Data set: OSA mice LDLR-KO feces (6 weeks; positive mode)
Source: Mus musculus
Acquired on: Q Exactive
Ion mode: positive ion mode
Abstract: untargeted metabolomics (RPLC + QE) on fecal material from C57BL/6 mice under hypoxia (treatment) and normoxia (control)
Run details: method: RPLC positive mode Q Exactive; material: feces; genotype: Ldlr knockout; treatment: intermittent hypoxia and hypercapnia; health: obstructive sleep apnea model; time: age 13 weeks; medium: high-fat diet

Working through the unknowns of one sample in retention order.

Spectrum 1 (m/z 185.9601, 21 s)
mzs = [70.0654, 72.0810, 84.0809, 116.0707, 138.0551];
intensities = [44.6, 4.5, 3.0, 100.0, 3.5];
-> No formula scored well. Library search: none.

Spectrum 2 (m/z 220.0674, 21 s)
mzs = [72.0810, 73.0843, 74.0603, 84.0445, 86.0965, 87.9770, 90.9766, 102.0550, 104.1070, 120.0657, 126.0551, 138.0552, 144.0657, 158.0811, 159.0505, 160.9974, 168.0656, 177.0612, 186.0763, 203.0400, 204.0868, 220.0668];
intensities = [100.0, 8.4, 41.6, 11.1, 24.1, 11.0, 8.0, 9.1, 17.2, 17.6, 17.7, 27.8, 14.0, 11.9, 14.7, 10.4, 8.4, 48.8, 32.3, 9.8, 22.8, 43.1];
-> Mass differences fit HNCO to 177.0612. By mass alone: 144.0657 C6H10NO3+, 102.0550 C4H8NO2+, 84.0445 C4H6NO+. No formula scored well. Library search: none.

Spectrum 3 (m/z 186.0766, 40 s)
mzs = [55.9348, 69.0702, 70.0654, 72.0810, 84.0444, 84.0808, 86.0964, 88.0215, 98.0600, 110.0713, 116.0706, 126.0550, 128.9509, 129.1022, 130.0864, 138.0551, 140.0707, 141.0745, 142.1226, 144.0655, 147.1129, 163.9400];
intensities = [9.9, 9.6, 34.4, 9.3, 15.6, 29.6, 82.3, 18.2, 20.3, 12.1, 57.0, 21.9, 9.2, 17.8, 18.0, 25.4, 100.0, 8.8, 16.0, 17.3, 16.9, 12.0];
ann = ["", "C5H9+ (loss of C3H3NO4)", "C4H8N+ (loss of C4H4O4)", "C4H10N+ (loss of C4H2O4)", "C4H6NO+ (loss of C4H6O3)", "C5H10N+ (loss of C3H2O4)", "C5H12N+ (loss of C3O4)", "", "C5H8NO+ (loss of C3H4O3)", "", "C5H10NO2+ (loss of C3H2O2)", "C6H8NO2+ (loss of C2H4O2)", "", "", "C6H12NO2+ (loss of C2O2)", "C7H8NO2+ (loss of CH4O2)", "C7H10NO2+ (loss of CH2O2)", "", "", "C6H10NO3+ (loss of C2H2O)", "", ""]
-> The ion is C8H12NO4+. A better scan would help confirm this.

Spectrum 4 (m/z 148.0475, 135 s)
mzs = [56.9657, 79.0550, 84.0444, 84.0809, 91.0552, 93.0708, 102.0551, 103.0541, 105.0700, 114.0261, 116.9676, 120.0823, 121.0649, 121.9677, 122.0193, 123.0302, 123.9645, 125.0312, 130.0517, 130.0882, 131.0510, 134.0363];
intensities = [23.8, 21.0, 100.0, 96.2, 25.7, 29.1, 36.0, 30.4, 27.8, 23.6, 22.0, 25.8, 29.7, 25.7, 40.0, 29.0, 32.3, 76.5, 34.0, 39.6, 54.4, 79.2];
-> By mass alone: 102.0551 C4H8NO2+, 84.0444 C4H6NO+. Commonly read as 84.0444 (glutamate or glutamine fragment), though other structures fit. No formula scored well. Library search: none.

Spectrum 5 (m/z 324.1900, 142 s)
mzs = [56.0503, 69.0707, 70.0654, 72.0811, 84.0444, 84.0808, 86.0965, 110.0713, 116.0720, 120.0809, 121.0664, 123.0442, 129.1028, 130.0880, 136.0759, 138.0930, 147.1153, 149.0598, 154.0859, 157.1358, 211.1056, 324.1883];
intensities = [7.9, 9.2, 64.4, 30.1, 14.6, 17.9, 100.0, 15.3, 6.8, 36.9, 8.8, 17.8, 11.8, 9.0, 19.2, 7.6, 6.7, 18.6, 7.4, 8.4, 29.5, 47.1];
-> By mass alone: 129.1028 C6H13N2O+, 120.0809 C8H10N+, 86.0965 C5H12N+, 84.0808 C5H10N+, 84.0444 C4H6NO+, 72.0811 C4H10N+, 70.0654 C4H8N+, 69.0707 C5H9+, 56.0503 C3H6N+. Commonly read as 120.0809 (phenylalanine immonium), 86.0965 (leucine or isoleucine immonium), 84.0808 (lysine or pipecolate immonium), though other structures fit. No formula scored well. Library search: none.

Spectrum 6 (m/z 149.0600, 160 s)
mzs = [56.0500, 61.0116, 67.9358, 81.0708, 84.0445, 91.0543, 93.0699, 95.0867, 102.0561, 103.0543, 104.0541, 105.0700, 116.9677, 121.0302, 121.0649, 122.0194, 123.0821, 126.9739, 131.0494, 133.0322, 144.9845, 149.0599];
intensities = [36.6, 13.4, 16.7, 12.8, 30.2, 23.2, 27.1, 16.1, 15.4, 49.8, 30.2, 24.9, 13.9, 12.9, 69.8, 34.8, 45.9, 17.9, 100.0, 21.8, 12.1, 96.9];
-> The ion is C9H9O2+.

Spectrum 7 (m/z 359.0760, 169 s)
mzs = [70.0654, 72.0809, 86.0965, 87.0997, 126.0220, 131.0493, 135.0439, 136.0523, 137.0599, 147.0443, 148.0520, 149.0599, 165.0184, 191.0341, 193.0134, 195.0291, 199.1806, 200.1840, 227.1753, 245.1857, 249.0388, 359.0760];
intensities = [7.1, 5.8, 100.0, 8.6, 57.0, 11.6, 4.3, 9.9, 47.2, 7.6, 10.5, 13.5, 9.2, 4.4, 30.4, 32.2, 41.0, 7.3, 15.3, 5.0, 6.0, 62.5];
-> By mass alone: 86.0965 C5H12N+, 72.0809 C4H10N+, 70.0654 C4H8N+. Commonly read as 86.0965 (leucine or isoleucine immonium), though other structures fit. No formula scored well. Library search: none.

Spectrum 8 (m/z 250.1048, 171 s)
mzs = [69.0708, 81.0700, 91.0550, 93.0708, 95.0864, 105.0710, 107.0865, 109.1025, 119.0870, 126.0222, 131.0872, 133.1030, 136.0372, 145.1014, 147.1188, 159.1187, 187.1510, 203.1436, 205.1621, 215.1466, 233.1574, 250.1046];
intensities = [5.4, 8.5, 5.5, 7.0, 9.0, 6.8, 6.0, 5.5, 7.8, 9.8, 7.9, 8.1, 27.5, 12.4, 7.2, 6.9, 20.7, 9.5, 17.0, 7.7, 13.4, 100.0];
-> C11H17NNaO4+; most likely C11H17NO4 as [M+Na]+. No structure assigned.

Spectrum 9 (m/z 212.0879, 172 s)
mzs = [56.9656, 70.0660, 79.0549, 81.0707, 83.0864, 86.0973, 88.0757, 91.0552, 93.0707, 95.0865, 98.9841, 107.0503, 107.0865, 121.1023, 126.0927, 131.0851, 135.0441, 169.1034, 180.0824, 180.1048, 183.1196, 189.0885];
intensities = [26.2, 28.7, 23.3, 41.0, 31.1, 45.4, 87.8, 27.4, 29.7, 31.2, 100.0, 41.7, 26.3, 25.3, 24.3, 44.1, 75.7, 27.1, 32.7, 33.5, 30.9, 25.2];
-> By mass alone: 121.1023 C9H13+, 107.0865 C8H11+, 107.0503 C7H7O+, 95.0865 C7H11+, 93.0707 C7H9+, 91.0552 C7H7+, 88.0757 C4H10NO+, 86.0973 C5H12N+, 83.0864 C6H11+, 81.0707 C6H9+, 79.0549 C6H7+, 70.0660 C4H8N+. Commonly read as 91.0552 (benzyl or tropylium), 86.0973 (leucine or isoleucine immonium), 70.0660 (proline immonium), though other structures fit. No formula scored well. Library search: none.

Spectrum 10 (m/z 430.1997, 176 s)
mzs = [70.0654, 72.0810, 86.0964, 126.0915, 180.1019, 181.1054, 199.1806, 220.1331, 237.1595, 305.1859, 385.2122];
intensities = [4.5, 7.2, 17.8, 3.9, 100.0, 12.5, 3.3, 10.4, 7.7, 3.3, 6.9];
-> By mass alone: 86.0964 C5H12N+, 72.0810 C4H10N+. Commonly read as 86.0964 (leucine or isoleucine immonium), though other structures fit. Ranked ion formulas (unconfirmed): C19H32N3O6S+ (92% of fragment height). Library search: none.

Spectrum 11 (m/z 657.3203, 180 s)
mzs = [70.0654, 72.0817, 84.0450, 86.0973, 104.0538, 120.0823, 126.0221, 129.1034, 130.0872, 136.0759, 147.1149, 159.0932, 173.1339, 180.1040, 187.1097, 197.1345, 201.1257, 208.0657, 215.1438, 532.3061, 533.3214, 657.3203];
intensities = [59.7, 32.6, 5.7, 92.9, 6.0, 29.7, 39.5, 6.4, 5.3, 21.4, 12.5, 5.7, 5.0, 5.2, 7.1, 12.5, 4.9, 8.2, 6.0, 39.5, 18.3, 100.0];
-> By mass alone: 130.0872 C6H12NO2+, 129.1034 C6H13N2O+, 86.0973 C5H12N+, 84.0450 C4H6NO+, 72.0817 C4H10N+, 70.0654 C4H8N+. Commonly read as 86.0973 (leucine or isoleucine immonium), 70.0654 (proline immonium), though other structures fit. No formula scored well. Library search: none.

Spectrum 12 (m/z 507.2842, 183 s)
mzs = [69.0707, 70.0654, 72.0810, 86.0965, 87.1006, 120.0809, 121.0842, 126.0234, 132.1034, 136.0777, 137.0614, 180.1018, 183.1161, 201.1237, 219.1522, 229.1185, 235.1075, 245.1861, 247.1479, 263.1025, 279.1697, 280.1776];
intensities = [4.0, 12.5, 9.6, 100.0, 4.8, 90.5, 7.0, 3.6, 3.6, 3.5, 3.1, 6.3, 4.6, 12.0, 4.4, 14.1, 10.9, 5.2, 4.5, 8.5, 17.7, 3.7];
ann = ["", "C4H8N+", "C4H10N+", "C5H12N+", "", "C8H10N+", "", "", "", "", "", "C10H14NO2+", "C14H15+", "C9H17N2O3+", "", "C10H17N2O4+", "C12H15N2O3+", "C12H25N2O3+", "C19H19+", "C13H15N2O4+", "C15H23N2O3+", ""]
-> C25H39N4O7+; most likely C25H38N4O7 as [M+H]+. No structure assigned.

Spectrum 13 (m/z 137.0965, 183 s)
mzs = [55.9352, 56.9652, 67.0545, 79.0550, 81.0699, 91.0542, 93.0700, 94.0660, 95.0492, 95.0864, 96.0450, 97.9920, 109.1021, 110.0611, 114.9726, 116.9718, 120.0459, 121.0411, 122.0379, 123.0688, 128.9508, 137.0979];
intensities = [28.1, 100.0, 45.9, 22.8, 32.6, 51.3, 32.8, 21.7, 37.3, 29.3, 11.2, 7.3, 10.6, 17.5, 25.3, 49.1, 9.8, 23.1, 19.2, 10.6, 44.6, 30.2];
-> The ion is C9H13O+.

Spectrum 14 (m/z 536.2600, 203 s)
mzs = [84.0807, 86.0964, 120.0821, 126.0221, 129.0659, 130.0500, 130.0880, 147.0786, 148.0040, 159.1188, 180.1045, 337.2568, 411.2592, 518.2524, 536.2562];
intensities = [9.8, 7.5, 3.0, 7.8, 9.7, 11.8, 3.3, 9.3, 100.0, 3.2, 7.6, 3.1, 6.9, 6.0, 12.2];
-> By mass alone: 130.0500 C5H8NO3+, 86.0964 C5H12N+, 84.0807 C5H10N+. No formula scored well. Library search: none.

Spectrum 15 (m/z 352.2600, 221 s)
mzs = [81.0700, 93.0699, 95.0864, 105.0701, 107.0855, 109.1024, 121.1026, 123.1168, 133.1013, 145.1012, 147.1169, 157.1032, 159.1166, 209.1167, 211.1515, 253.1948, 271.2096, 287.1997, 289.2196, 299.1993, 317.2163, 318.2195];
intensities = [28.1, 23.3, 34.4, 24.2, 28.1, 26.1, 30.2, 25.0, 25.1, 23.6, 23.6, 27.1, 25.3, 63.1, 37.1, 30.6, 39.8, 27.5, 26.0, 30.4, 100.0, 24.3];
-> By mass alone: 159.1166 C12H15+, 147.1169 C11H15+, 145.1012 C11H13+, 133.1013 C10H13+, 123.1168 C9H15+, 109.1024 C8H13+, 107.0855 C8H11+, 105.0701 C8H9+, 95.0864 C7H11+, 93.0699 C7H9+, 81.0700 C6H9+. No formula scored well. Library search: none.

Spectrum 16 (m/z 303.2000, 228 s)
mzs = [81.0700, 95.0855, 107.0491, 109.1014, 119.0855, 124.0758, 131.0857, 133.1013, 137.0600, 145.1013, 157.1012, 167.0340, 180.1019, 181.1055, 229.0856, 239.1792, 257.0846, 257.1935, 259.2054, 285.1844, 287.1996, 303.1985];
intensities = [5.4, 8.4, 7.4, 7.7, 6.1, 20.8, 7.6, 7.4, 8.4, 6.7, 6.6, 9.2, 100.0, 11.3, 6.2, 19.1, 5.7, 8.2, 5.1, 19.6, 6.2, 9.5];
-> By mass alone: 109.1014 C8H13+, 95.0855 C7H11+, 81.0700 C6H9+. No formula scored well. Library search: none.

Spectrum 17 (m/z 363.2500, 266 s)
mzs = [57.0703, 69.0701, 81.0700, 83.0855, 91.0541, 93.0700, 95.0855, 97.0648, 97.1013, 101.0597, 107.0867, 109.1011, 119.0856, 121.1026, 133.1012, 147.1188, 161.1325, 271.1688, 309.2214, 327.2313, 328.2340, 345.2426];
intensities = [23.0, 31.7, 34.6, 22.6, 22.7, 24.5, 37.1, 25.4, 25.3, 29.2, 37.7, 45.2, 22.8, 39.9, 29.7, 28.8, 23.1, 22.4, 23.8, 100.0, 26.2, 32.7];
ann = ["C4H9+", "C5H9+", "C6H9+", "C6H11+", "C7H7+", "C7H9+", "C7H11+", "C6H9O+", "C7H13+", "C5H9O2+", "C8H11+", "C8H13+", "C9H11+", "", "C10H13+", "", "C12H17+", "", "", "", "", "C20H34NaO3+ (loss of H2O)"]
-> Ion formula probably C20H36NaO4+.
Ranked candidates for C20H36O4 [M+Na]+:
  11-deoxy Prostaglandin F1-beta, CCCCCC(O)C=CC1CCC(O)C1CCCCCCC(=O)O: 0.14
  not listed: 0.86

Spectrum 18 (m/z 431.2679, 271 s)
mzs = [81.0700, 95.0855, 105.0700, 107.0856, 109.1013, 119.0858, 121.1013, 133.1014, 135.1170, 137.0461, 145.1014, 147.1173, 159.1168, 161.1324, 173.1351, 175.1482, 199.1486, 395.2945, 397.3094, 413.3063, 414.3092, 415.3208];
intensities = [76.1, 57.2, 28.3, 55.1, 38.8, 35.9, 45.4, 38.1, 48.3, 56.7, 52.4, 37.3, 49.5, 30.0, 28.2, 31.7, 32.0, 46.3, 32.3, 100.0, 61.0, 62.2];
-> By mass alone: 161.1324 C12H17+, 159.1168 C12H15+, 147.1173 C11H15+, 145.1014 C11H13+, 135.1170 C10H15+, 133.1014 C10H13+, 121.1013 C9H13+, 119.0858 C9H11+, 109.1013 C8H13+, 107.0856 C8H11+, 105.0700 C8H9+, 95.0855 C7H11+, 81.0700 C6H9+. No formula scored well. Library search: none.

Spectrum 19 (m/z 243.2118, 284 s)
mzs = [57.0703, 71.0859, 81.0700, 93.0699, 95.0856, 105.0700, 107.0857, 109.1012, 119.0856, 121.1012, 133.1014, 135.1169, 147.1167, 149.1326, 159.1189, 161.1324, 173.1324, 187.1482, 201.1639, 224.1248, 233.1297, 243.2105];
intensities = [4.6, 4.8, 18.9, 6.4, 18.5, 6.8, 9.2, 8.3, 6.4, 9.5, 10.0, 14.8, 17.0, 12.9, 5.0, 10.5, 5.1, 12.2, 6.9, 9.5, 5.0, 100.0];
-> Mass differences fit C3H6 to 201.1639. By mass alone: 173.1324 C13H17+, 161.1324 C12H17+, 149.1326 C11H17+, 147.1167 C11H15+, 135.1169 C10H15+, 133.1014 C10H13+, 121.1012 C9H13+, 119.0856 C9H11+, 109.1012 C8H13+, 107.0857 C8H11+, 105.0700 C8H9+, 95.0856 C7H11+, 93.0699 C7H9+, 81.0700 C6H9+, 71.0859 C5H11+, 57.0703 C4H9+. No formula scored well. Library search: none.

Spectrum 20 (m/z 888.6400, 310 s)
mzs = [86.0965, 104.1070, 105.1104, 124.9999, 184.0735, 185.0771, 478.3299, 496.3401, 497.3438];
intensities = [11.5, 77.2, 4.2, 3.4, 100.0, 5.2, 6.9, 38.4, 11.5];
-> By mass alone: 104.1070 C5H14NO+, 86.0965 C5H12N+. Commonly read as 104.1070 (choline), though other structures fit. No formula scored well. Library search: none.

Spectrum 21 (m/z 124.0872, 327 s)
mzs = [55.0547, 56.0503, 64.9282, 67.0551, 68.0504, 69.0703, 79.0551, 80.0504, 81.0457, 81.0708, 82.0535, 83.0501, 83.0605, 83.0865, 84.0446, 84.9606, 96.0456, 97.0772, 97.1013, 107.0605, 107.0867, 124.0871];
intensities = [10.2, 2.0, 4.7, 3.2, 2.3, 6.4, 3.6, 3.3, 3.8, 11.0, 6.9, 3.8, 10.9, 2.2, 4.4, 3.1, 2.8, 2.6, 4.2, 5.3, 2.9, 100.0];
ann = ["C4H7+ (loss of C2H3N3)", "C3H6N+ (loss of C3H4N2)", "", "C5H7+ (loss of CH3N3)", "C4H6N+ (loss of C2H4N2)", "C5H9+ (loss of CHN3)", "", "C5H6N+ (loss of CH4N2)", "C4H5N2+ (loss of C2H5N)", "", "", "", "C4H7N2+ (loss of C2H3N)", "", "", "", "", "C5H9N2+ (loss of HCN)", "", "C6H7N2+ (loss of NH3)", "", "C6H10N3+ precursor"]
-> The ion is C6H10N3+.
